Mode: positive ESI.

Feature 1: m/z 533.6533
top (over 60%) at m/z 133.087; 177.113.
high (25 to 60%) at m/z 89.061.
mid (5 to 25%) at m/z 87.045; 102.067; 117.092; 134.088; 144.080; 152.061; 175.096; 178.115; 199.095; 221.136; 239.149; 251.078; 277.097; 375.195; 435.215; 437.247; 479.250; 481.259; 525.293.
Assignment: By mass alone: 133.087 C6H13O3+, 117.092 C6H13O2+, 87.045 C4H7O2+. Commonly read as 133.087 (polyethylene glycol unit), though other structures fit. Formula: undetermined. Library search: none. Retention 3.2 min.

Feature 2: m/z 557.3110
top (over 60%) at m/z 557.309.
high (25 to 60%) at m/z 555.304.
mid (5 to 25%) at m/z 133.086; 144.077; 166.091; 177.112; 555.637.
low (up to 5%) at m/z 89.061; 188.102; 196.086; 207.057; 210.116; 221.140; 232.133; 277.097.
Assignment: Best ion formula, uncertain: C30H46NaO8+. Retention 3.3 min.

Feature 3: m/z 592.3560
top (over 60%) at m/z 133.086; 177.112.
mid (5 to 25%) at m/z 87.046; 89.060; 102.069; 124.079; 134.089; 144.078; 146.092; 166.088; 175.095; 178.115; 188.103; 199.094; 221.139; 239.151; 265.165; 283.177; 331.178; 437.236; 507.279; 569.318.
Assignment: By mass alone: 146.092 C5H12N3O2+, 89.060 C4H9O2+. Formula: undetermined. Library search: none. Retention 3.4 min.

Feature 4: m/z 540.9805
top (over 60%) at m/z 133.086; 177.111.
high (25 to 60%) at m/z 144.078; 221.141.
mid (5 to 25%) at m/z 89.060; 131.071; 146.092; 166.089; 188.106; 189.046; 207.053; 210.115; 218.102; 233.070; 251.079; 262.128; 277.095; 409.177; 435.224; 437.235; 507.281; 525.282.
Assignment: By mass alone: 146.092 C5H12N3O2+, 131.071 C6H11O3+, 89.060 C4H9O2+. Formula: undetermined. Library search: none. Retention 3.2 min.

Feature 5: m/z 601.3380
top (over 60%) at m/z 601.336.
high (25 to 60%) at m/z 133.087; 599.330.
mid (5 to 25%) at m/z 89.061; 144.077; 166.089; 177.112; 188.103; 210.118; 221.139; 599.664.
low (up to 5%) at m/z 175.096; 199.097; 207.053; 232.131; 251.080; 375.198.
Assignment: By mass alone: 144.077 C5H10N3O2+, 133.087 C6H13O3+. Commonly read as 133.087 (polyethylene glycol unit), though other structures fit. Formula: undetermined. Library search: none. Retention 3.4 min.

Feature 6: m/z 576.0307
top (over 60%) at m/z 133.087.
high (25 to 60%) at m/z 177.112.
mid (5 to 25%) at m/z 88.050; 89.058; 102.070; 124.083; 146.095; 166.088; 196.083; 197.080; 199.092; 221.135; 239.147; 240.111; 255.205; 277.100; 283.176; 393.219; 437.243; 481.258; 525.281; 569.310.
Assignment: By mass alone: 133.087 C6H13O3+. Commonly read as 133.087 (polyethylene glycol unit), though other structures fit. Formula: undetermined. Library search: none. Retention 3.4 min.

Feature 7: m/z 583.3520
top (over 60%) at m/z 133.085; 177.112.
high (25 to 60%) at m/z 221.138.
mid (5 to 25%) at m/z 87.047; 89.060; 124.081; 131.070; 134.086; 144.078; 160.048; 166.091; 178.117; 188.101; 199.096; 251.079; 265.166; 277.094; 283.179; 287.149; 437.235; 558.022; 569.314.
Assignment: By mass alone: 89.060 C4H9O2+. Commonly read as 89.060 (polyethylene glycol unit), though other structures fit. Formula: undetermined. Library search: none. Retention 3.3 min.

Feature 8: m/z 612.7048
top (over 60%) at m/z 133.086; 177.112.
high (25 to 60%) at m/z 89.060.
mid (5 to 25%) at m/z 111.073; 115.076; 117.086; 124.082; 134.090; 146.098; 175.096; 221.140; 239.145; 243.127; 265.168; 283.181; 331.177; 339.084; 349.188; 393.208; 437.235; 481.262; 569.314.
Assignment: By mass alone: 146.098 C10H12N+, 89.060 C4H9O2+. Commonly read as 89.060 (polyethylene glycol unit), though other structures fit. Formula: undetermined. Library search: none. Retention 3.4 min.

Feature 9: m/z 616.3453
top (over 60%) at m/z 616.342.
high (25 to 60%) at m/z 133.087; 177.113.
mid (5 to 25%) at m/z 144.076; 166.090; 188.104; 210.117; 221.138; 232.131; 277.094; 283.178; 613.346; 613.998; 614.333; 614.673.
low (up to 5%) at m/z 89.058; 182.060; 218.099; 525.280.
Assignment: Mass differences fit C3H9NO2 to 525.280. By mass alone: 133.087 C6H13O3+. Commonly read as 133.087 (polyethylene glycol unit), though other structures fit. Formula: undetermined. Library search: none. Retention 3.4 min.

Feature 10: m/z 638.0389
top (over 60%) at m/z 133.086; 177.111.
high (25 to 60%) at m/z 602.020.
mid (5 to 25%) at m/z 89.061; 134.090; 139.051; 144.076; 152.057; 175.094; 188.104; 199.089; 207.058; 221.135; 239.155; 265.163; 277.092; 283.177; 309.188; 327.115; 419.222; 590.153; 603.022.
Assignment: By mass alone: 144.076 C5H10N3O2+, 133.086 C6H13O3+. Commonly read as 133.086 (polyethylene glycol unit), though other structures fit. Formula: undetermined. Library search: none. Retention 3.5 min.

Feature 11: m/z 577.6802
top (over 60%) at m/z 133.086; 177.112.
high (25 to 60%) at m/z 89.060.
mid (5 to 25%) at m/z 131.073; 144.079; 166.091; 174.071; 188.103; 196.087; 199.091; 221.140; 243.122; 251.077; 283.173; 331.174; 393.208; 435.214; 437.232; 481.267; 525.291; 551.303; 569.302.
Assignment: By mass alone: 89.060 C4H9O2+. Commonly read as 89.060 (polyethylene glycol unit), though other structures fit. Formula: undetermined. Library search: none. Retention 3.3 min.

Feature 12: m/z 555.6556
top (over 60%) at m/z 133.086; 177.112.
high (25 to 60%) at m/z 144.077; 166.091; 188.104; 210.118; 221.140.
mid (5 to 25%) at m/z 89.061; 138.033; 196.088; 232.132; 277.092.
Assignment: By mass alone: 144.077 C5H10N3O2+, 89.061 C4H9O2+. Commonly read as 89.061 (polyethylene glycol unit), though other structures fit. Formula: undetermined. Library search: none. Retention 3.3 min.

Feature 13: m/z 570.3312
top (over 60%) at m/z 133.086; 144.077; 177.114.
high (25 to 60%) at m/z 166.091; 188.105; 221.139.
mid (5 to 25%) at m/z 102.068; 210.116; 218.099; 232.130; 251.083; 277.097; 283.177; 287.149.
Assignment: By mass alone: 144.077 C5H10N3O2+, 133.086 C6H13O3+. Commonly read as 133.086 (polyethylene glycol unit), though other structures fit. Formula: undetermined. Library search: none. Retention 3.3 min.

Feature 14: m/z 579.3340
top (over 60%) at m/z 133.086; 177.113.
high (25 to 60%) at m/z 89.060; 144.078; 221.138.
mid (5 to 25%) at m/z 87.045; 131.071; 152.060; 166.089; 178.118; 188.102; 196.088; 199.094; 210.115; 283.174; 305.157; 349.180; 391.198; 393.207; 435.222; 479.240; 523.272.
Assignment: By mass alone: 89.060 C4H9O2+, 87.045 C4H7O2+. Commonly read as 89.060 (polyethylene glycol unit), though other structures fit. Formula: undetermined. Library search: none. Retention 3.3 min.

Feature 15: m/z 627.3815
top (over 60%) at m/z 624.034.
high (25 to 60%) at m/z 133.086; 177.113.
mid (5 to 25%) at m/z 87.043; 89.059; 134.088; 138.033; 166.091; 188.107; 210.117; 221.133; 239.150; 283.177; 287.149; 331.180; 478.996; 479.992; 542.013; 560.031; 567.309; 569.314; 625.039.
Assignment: By mass alone: 133.086 C6H13O3+, 89.059 C4H9O2+, 87.043 C4H7O2+. Commonly read as 133.086 (polyethylene glycol unit), though other structures fit. Formula: undetermined. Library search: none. Retention 3.4 min.

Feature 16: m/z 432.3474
top (over 60%) at m/z 414.336 [C27H44NO2+ (H2O lost)].
high (25 to 60%) at m/z 415.340.
mid (5 to 25%) at m/z 112.077; 161.131; 255.210 [C19H27+]; 273.220; 416.348.
low (up to 5%) at m/z 142.123; 147.117; 263.001; 274.226.
Assignment: Ion C27H46NO3+, likely [M+H]+ of C27H45NO3; structure open. Class: Steroids and steroid derivatives. A better scan would help confirm this. (p = 0.83). Retention 3.6 min.
Chance of each structure for C27H45NO3 [M+H]+: CC1CNC2(OC3CC4C5CCC6CC(O)CCC6(C)C5CCC4(C)C3C2C)C(O)C1 (0.14) | Peimine, CC1CCC2N(C1)CC1C3CC4C(CC(O)C5CC(O)CCC54C)C3CCC1C2(C)O (0.07) | CC1CNC2C(C)C3C(CC4C5CCC6CC(O)CCC6(C)C5CCC43C)OC2(O)C1 (0.07) | CC1CNC2(CC1O)OC1CC3C4CCC5CC(O)CCC5(C)C4CCC3(C)C1C2C (0.04) | something else (0.68)

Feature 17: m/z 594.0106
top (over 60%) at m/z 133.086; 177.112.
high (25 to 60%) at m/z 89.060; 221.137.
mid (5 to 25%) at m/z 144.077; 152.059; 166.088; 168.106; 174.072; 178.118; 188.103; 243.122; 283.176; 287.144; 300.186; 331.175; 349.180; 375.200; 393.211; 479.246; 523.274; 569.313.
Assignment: By mass alone: 144.077 C5H10N3O2+, 133.086 C6H13O3+, 89.060 C4H9O2+. Commonly read as 133.086 (polyethylene glycol unit), 89.060 (polyethylene glycol unit), though other structures fit. Formula: undetermined. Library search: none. Retention 3.4 min.

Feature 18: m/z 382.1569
top (over 60%) at m/z 182.050 [C6H8N5S+].
high (25 to 60%) at m/z 194.049; 250.112 [C11H16N5S+].
mid (5 to 25%) at m/z 183.051; 184.046 [C5H6N5O3+]; 251.114.
low (up to 5%) at m/z 134.047; 382.152 [C16H24N5O4S+ precursor].
Assignment: [M+H]+ of C16H23N5O4S, probably CSc1nc(NCC=C(C)C)c2ncn(C3OC(CO)C(O)C3O)c2n1. Class: Purine nucleosides. (p = 0.74). Retention 3.6 min.
Chance of each structure for C16H23N5O4S [M+H]+: CSc1nc(NCC=C(C)C)c2ncn(C3OC(CO)C(O)C3O)c2n1 (0.74) | something else (0.26)

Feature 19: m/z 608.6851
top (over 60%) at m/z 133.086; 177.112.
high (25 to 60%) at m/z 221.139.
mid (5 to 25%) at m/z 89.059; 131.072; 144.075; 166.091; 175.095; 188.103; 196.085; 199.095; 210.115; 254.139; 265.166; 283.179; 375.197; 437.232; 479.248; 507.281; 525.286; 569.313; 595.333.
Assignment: By mass alone: 89.059 C4H9O2+. Commonly read as 89.059 (polyethylene glycol unit), though other structures fit. Formula: undetermined. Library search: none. Retention 3.4 min.

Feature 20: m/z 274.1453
top (over 60%) at m/z 189.055 [C11H9O3+ (C5H11N lost)].
mid (5 to 25%) at m/z 105.069; 115.053; 119.053; 123.044 [C7H7O2+]; 133.064 [C9H9O+]; 143.049 [C10H7O+]; 144.055; 147.043; 148.047; 151.100 [C9H13NO+•]; 161.059 [C10H9O2+]; 171.044 [C11H7O2+]; 190.060; 274.147 [C16H20NO3+ precursor].
low (up to 5%) at m/z 91.056; 97.064; 103.051; 112.076; 134.066; 150.091; 231.046.
Assignment: [M+H]+ of C16H19NO3; a weak lead is O=C(C=CC=Cc1ccc(O)c(O)c1)N1CCCCC1 or something close to it. (p = 0.51). Retention 3.3 min.
Chance of each structure for C16H19NO3 [M+H]+: O=C(C=CC=Cc1ccc(O)c(O)c1)N1CCCCC1 (0.38) | O=C(C=CC=Cc1cccc(O)c1O)N1CCCCC1 (in silico) (0.03) | something else (0.59)

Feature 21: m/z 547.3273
top (over 60%) at m/z 299.175 [C18H23N2O2+]; 300.182.
high (25 to 60%) at m/z 423.255 [C27H35O4+].
mid (5 to 25%) at m/z 152.042; 175.035; 270.986; 285.164 [C22H21+]; 297.159 [C18H21N2O2+]; 299.124; 301.189 [C13H25N4O4+]; 336.180; 387.140; 422.241; 424.261 [C25H34N3O3+]; 425.276; 494.003; 534.149; 545.313; 547.325 [C32H43N4O4+ precursor].
low (up to 5%) at m/z 260.066 [C12H10N3O4+]; 425.247 [C30H33O2+]; 527.290.
Assignment: Best ion formula, uncertain: C32H43N4O4+. A better scan would help confirm this. (p = 0.73). Retention 3.6 min.

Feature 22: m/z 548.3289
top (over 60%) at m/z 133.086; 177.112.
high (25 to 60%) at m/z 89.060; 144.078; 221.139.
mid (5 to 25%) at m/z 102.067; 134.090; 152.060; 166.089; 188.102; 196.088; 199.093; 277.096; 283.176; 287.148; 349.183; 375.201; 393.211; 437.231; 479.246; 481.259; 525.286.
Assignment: By mass alone: 133.086 C6H13O3+, 89.060 C4H9O2+. Commonly read as 133.086 (polyethylene glycol unit), 89.060 (polyethylene glycol unit), though other structures fit. Formula: undetermined. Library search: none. Retention 3.3 min.

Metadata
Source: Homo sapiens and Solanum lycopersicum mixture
Acquired on: maXis
Study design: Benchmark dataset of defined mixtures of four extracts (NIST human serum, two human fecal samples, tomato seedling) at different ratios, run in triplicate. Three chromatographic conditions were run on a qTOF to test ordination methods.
This injection: material: mixture of human serum (NIST SRM 1950), human fecal extracts and tomato seedling extract; serum percent: 20; extract: 70/30 methanol/water, SPE Oasis HLB
Title: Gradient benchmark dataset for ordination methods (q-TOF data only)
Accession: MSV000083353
